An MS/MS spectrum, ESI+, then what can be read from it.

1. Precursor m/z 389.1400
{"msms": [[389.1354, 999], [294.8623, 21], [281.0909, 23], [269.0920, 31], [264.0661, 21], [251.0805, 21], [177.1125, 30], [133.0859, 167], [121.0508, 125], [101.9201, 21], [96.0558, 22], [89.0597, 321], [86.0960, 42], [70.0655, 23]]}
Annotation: Fragments with one fitting formula: 133.0859 C6H13O3+, 89.0597 C4H9O2+, 86.0960 C5H12N+, 70.0655 C4H8N+. Commonly read as 133.0859 (polyethylene glycol unit), 89.0597 (polyethylene glycol unit), though other structures fit. No formula scored well. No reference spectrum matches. tR 52 s.

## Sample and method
Source given for the study: environmental samples
Mass spectrometer: Q Exactive
Preparation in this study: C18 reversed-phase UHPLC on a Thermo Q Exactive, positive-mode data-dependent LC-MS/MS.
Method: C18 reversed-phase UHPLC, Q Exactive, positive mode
Project: EMP 500 Metabolomics
Accession: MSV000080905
